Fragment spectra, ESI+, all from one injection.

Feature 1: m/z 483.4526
- >33%: 133.1013 [C10H13+] / 151.1119 [C10H15O+] / 93.0700 [C7H9+] / 256.2638 [C16H34NO+]
- 8-33%: 168.1385 [C10H18NO+]
- <8%: 406.3686 [C26H48NO2+ loss of C3H11NO] / 150.1279 [C10H16N+] / 110.0966 [C7H12N+] / 91.0543 [C7H7+] / 105.0700 [C8H9+] / 81.0701 / 125.0965 / 85.0650 / 107.0860 / 196.1695
Interpretation: Best ion formula, uncertain: C29H59N2O3+. This ion alone may not settle the call. Estimated probability 0.88. Observed at 11.8 min.

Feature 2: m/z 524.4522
- >33%: 89.0598 / 133.0861
- 8-33%: 85.1014 [C6H13+] / 507.4259 [C28H59O7+ loss of NH3] / 283.1750 [C12H27O7+] / 177.1121
- <8%: 97.1013 [C7H13+] / 83.0857 [C6H11+] / 313.3097 / 111.1170 [C8H15+] / 117.0911 / 87.0442 / 151.0969 / 151.1118 / 93.0700 / 107.0858 / 239.1492 / 119.0856
Interpretation: [M+NH4]+ of C28H58O7; a weak lead is CCCCCCCCCCCCCCCCOCCOCCOCCOCCOCCOCCO or something close to it. Estimated probability 0.57. Observed at 12.0 min.
Ranked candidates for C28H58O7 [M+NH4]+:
  CCCCCCCCCCCCCCCCOCCOCCOCCOCCOCCOCCO 0.57
  not listed 0.43

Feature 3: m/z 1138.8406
- >33%: 117.0911 [C6H13O2+] / 175.1333 [C9H19O3+] / 115.0755 [C6H11O2+]
- 8-33%: 87.0441 [C4H7O2+] / 233.1748 [C12H25O4+] / 99.0805 [C6H11O+] / 97.0649 [C6H9O+] / 101.0963 [C6H13O+] / 157.1228 [C9H17O2+]
- <8%: 81.0703 [C6H9+] / 886.7079 / 159.1376 [C9H19O2+] / 521.4261 / 173.1171 / 440.0452 / 212.1511
Interpretation: [M+NH4]+ of C57H116O20; best candidate, uncertain: CC(O)COC(C)COC(C)COC(C)COC(C)COC(C)COC(C)COC(C)COC(C)COC(C)COC(C)COC(C)COC(C)COC(C)COC(C)COC(C)COC(C)COC(C)COC(C)CO. Estimated probability 0.61. Observed at 11.4 min.
Ranked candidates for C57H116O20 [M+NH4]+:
  CC(O)COC(C)COC(C)COC(C)COC(C)COC(C)COC(C)COC(C)COC(C)COC(C)COC(C)COC(C)COC(C)COC(C)COC(C)COC(C)COC(C)COC(C)COC(C)CO 0.61
  not listed 0.39

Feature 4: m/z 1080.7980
- >33%: 117.0911 [C6H13O2+] / 115.0755 [C6H11O2+] / 175.1331 [C9H19O3+]
- 8-33%: 233.1750 [C12H25O4+] / 99.0805 [C6H11O+] / 87.0441 [C4H7O2+] / 97.0649 [C6H9O+] / 157.1225 [C9H17O2+] / 101.0963 [C6H13O+]
- <8%: 81.0701 [C6H9+] / 159.1384 / 447.3466 / 75.0446 / 291.2175 / 173.1178 / 251.1850
Interpretation: [M+NH4]+ of C54H110O19; best candidate, uncertain: CC(O)COC(C)COC(C)COC(C)COC(C)COC(C)COC(C)COC(C)COC(C)COC(C)COC(C)COC(C)COC(C)COC(C)COC(C)COC(C)COC(C)COC(C)CO. Likely class: Organooxygen compounds. Estimated probability 0.64. Observed at 11.2 min.
Ranked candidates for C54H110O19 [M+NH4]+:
  CC(O)COC(C)COC(C)COC(C)COC(C)COC(C)COC(C)COC(C)COC(C)COC(C)COC(C)COC(C)COC(C)COC(C)COC(C)COC(C)COC(C)COC(C)CO 0.64
  not listed 0.36

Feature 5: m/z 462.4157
- >33%: 89.0599 / 195.1228 [C8H19O5+] / 133.0861
- 8-33%: 445.3924 / 97.1014 [C7H13+] / 81.0702 [C6H9+] / 95.0858 [C7H11+] / 177.1124 / 111.1174 [C8H15+] / 83.0859 [C6H11+] / 93.0703 [C7H9+] / 163.1123 [C11H15O+]
- <8%: 109.1012 [C8H13+] / 198.1862 [C12H24NO+] / 121.1014 [C9H13+] / 107.0858 [C8H11+] / 200.2014 [C12H26NO+] / 87.0442 [C4H7O2+] / 91.0544 [C7H7+] / 312.2194 / 251.1840 / 312.3025 / 111.0802 [C7H11O+]
Interpretation: [M+NH4]+ of C26H52O5; a weak lead is 2-[2-[2-(2-octadec-9-enoxyethoxy)ethoxy]ethoxy]ethanol, CCCCCCCCC=CCCCCCCCCOCCOCCOCCOCCO or something close to it. Estimated probability 0.61. Observed at 12.1 min.
Ranked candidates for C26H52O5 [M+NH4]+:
  2-[2-[2-(2-octadec-9-enoxyethoxy)ethoxy]ethoxy]ethanol, CCCCCCCCC=CCCCCCCCCOCCOCCOCCOCCO 0.61
  not listed 0.39

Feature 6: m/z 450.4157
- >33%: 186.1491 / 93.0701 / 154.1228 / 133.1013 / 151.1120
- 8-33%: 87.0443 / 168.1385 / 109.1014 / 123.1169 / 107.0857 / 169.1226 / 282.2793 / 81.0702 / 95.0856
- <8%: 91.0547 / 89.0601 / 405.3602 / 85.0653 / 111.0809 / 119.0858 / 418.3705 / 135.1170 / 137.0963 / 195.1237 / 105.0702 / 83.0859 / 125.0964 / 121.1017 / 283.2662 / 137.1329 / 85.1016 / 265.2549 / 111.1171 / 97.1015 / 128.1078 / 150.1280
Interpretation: By mass alone: 169.1226 C10H17O2+, 168.1385 C10H18NO+, 154.1228 C9H16NO+, 151.1120 C10H15O+, 133.1013 C10H13+, 123.1169 C9H15+, 109.1014 C8H13+, 107.0857 C8H11+, 95.0856 C7H11+, 93.0701 C7H9+, 91.0547 C7H7+, 89.0601 C4H9O2+, 87.0443 C4H7O2+, 81.0702 C6H9+. Observed at 11.7 min.

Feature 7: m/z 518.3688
- >33%: 159.0654 [C7H11O4+] / 255.2322 [C16H31O2+] / 101.0599 [C5H9O2+] / 381.3005 [C23H41O4+ loss of C4H11NO4]
- 8-33%: 241.2164 [C15H29O2+] / 201.1852 [C12H25O2+] / 115.0756 [C6H11O2+] / 95.0857 [C7H11+]
- <8%: 109.1014 [C8H13+] / 81.0703 [C6H9+] / 301.1645 [C15H25O6+] / 441.3220 [C25H45O6+ loss of C2H7NO2] / 83.0857 [C6H11+] / 121.1015 [C9H13+] / 265.2524 [C18H33O+] / 89.0600 / 123.1169 / 117.0546 / 119.0855 / 111.0440 / 97.1016 / 135.1172 / 107.0855 / 93.0699 / 183.1747 / 149.1325 / 111.1170 / 85.0653 / 129.0545 / 183.1017
Interpretation: Ion C27H52NO8+, likely [M+NH4]+ of C27H48O8; structure open. Estimated probability 0.99. Observed at 11.5 min.
Ranked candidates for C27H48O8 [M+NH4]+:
  2,3-diacetyloxypropyl 12-acetyloxyoctadecanoate, CCCCCCC(CCCCCCCCCCC(=O)OCC(COC(C)=O)OC(C)=O)OC(C)=O 0.08
  2,3-diacetyloxypropyl 9-acetyloxyoctadecanoate, CCCCCCCCCC(CCCCCCCC(=O)OCC(COC(C)=O)OC(C)=O)OC(C)=O 0.04
  not listed 0.88

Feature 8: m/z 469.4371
- >33%: 133.1013 [C10H13+] / 151.1120 [C10H15O+] / 93.0700 [C7H9+] / 169.1225 [C10H17O2+]
- 8-33%: 256.2634 [C16H34NO+] / 107.0857 [C8H11+] / 123.1167 [C9H15+]
- <8%: 105.0699 [C8H9+] / 168.1385 [C10H18NO+] / 91.0544 [C7H7+] / 111.0805 [C7H11O+] / 282.2798 [C18H36NO+ loss of C10H21NO2] / 81.0702 [C6H9+] / 109.1012 / 110.0965 / 89.0597 / 187.1484 / 97.1012 / 143.1068 / 128.1068 / 188.1517 / 125.0964 / 159.1173 / 95.0492
Interpretation: Best ion formula, uncertain: C28H57N2O3+. Estimated probability 0.51. Observed at 11.6 min.

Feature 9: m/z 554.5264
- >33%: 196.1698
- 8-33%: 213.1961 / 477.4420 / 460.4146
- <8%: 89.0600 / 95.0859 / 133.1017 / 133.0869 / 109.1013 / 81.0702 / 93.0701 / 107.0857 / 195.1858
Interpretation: Candidate ion formulas, none certain: C33H68N3O3+, score 0.13. Observed at 11.8 min.

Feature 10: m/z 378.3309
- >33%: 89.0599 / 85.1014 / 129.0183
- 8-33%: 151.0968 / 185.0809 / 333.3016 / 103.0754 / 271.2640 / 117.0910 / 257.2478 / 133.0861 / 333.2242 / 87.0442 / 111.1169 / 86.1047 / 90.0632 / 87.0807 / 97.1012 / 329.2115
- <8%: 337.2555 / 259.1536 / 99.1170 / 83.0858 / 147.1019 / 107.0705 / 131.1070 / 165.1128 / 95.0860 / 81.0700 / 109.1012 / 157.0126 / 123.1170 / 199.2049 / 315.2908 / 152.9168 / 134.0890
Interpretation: By mass alone: 165.1128 C7H17O4+, 151.0968 C6H15O4+, 147.1019 C7H15O3+, 133.0861 C6H13O3+, 131.1070 C7H15O2+, 129.0183 C5H5O4+, 117.0910 C6H13O2+, 111.1169 C8H15+, 107.0705 C4H11O3+, 103.0754 C5H11O2+, 99.1170 C7H15+, 97.1012 C7H13+, 95.0860 C7H11+, 89.0599 C4H9O2+, 87.0807 C5H11O+, 87.0442 C4H7O2+, 85.1014 C6H13+, 83.0858 C6H11+. Possible markers: 89.0599 (polyethylene glycol unit). Observed at 11.2 min.

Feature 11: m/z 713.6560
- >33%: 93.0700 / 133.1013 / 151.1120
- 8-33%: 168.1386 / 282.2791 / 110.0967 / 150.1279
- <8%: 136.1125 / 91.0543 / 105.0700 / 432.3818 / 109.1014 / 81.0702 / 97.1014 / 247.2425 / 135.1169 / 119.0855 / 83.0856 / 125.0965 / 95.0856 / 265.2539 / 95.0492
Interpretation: Candidate ion formulas, none certain: C46H85N2O3+, score 0.63. The first would be C46H84N2O3 as [M+H]+. Assuming C46H85N2O3+: fragment formulas: 282.2791 C18H36NO+, 247.2425 C18H31+, 168.1386 C10H18NO+, 151.1120 C10H15O+, 150.1279 C10H16N+, 136.1125 C9H14N+, 135.1169 C10H15+, 133.1013 C10H13+, 119.0855 C9H11+, 110.0967 C7H12N+, 109.1014 C8H13+, 105.0700 C8H9+, 97.1014 C7H13+, 93.0700 C7H9+, 91.0543 C7H7+, 81.0702 C6H9+. Observed at 12.2 min.

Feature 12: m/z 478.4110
- >33%: 152.1071 [C9H14NO+] / 283.2639
- 8-33%: 175.0967 [C8H15O4+] / 87.0443 [C4H7O2+] / 197.1176 [C11H17O3+] / 107.0862 [C8H11+] / 168.1383 [C10H18NO+] / 95.0857 [C7H11+] / 93.0700 [C7H9+] / 165.0923
- <8%: 109.1013 [C8H13+] / 469.1663 / 133.0856 / 167.9933 / 248.9853 / 89.0600 / 119.0864 [C9H11+] / 113.8459 / 111.1169 [C8H15+] / 332.2083 / 120.8469 / 130.9133 / 79.0546 [C6H7+]
Interpretation: Ion formula C26H56NO6+; adduct and structure open. A better scan would help confirm this. Estimated probability 0.94. Observed at 11.6 min.

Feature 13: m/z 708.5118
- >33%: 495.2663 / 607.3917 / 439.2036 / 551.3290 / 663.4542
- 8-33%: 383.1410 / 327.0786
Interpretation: Candidate ion formulas, none certain: C44H71NO4P+, score 0.15. Mass differences fit C2H7N to 663.4542. Observed at 12.0 min.

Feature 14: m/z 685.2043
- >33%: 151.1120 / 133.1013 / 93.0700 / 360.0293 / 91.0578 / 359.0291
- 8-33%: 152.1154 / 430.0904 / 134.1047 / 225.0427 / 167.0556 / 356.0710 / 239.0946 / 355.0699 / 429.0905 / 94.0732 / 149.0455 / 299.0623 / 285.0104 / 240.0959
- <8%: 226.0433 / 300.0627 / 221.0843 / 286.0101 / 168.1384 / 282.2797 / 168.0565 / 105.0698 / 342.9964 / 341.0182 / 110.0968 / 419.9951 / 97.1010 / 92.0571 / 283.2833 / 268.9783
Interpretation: By mass alone: 168.1384 C10H18NO+, 151.1120 C10H15O+, 149.0455 C6H5N4O+, 133.1013 C10H13+, 93.0700 C7H9+. Observed at 12.8 min.

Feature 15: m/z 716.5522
- >33%: 89.0599 [C4H9O2+] / 133.0861 [C6H13O3+]
- 8-33%: 177.1125 [C8H17O4+] / 503.3087 / 87.0443 [C4H7O2+]
- <8%: 131.0703 / 221.1384
Interpretation: Ion C36H78NO12+, likely [M+NH4]+ of C36H74O12; structure open. Estimated probability 0.77. Observed at 11.3 min.
Ranked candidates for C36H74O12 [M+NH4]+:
  CCCCCCCCCCCCCCOCCOCCOCCOCCOCCOCCOCCOCCOCCOCCOCCO 0.46
  not listed 0.54

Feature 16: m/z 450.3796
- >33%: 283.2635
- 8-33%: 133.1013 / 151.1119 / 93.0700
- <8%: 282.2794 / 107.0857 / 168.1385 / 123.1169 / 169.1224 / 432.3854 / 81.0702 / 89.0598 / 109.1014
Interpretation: Ion C24H52NO6+, likely [M+NH4]+ of C24H48O6; structure open. Much of the strong signal is not assigned to this ion. Observed at 11.6 min.

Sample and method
Source given for the study: environmental samples
MS platform: Q Exactive
Study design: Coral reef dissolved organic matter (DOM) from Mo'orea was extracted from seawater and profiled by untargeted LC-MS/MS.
Material: seawater DOM (PPL extract)
Setting: coral reef, Mo'orea
Method: Q Exactive LC-MS/MS, PPL extract
Project: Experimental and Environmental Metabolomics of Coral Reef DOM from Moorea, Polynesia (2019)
